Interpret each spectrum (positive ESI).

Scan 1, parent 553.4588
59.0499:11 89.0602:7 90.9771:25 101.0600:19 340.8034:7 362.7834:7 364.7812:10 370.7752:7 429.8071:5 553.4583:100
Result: Low-mass fragments fit 101.0600 C5H9O2+, 89.0602 C4H9O2+. Eluted at 3203 s.

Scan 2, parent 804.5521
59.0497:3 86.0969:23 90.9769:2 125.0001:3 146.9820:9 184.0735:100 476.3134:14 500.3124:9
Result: Ion formula probably C44H80NNaO8P+. Estimated probability 0.87. Eluted at 3334 s.

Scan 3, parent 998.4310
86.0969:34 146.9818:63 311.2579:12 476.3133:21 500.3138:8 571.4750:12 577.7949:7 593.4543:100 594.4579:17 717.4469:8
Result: Low-mass fragments fit 86.0969 C5H12N+. Eluted at 3332 s.

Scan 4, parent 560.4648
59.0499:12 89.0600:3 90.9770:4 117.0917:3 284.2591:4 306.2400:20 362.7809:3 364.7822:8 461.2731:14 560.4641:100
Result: Low-mass fragments fit 117.0917 C6H13O2+, 89.0600 C4H9O2+. Eluted at 3207 s.

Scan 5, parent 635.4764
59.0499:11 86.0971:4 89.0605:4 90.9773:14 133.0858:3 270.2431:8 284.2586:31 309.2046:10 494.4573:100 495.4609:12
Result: Probably PE-Cer 31:1;O3, C33H67N2O7P, as [M+H]+. Estimated probability 0.73. Eluted at 3258 s.

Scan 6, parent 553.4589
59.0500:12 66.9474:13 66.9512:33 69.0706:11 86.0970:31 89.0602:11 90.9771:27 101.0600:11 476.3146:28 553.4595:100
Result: Low-mass fragments fit 101.0600 C5H9O2+, 86.0970 C5H12N+, 69.0706 C5H9+. Eluted at 3292 s.

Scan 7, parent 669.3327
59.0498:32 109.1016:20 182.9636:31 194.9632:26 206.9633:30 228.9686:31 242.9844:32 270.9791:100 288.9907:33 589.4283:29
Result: Low-mass fragments fit 109.1016 C8H13+. Eluted at 3287 s.

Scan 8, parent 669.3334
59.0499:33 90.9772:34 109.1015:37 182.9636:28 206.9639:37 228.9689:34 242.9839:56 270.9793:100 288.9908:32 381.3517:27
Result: Low-mass fragments fit 109.1015 C8H13+. Eluted at 3189 s.

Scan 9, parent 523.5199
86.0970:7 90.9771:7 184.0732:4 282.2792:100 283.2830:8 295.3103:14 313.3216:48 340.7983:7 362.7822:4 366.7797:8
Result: Likely formula C33H66N2O2 ([M+H]+, ion C33H67N2O2+). Estimated probability 0.81. Eluted at 3319 s.

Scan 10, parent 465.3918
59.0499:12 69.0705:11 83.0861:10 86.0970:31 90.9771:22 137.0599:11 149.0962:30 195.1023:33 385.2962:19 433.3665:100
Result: Precursor loses CH4O to 433.3665. Low-mass fragments fit 149.0962 C10H13O+, 86.0970 C5H12N+, 69.0705 C5H9+. Eluted at 3191 s.

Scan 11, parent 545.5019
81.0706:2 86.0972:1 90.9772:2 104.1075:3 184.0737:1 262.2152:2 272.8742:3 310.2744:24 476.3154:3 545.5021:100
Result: Likely formula C33H66N2O2 ([M+Na]+, ion C33H66N2NaO2+). Another ion of the same compound would help confirm this. Estimated probability 0.71. Eluted at 3324 s.

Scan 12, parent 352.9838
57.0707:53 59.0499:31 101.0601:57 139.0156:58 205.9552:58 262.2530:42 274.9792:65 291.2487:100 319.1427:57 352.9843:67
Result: Low-mass fragments fit 101.0601 C5H9O2+. Eluted at 3204 s.

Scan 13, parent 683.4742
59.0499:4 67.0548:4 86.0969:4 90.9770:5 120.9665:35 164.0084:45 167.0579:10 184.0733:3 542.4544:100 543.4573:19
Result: The ion is C35H69N2NaO7P+. Eluted at 3331 s.

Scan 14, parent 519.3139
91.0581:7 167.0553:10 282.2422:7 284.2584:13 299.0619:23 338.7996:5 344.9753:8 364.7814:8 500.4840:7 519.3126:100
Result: Likely siloxane background ion. This scan alone may not settle the call. Estimated probability 0.93. Eluted at 3300 s.

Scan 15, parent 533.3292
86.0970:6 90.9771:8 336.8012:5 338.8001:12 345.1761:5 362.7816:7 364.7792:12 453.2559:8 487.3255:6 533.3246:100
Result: Precursor loses CH2O2 to 487.3255. Low-mass fragments fit 86.0970 C5H12N+. Eluted at 3323 s.

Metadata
Sample origin: Bathymodiolus brooksi
MS platform: Q Exactive
Preparation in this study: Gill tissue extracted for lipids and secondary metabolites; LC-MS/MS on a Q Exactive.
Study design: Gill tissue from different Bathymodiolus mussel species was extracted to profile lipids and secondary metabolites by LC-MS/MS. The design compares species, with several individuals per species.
Material: gill tissue
Study: Bathymodiolus comp
Tags: metabolomics
Accession: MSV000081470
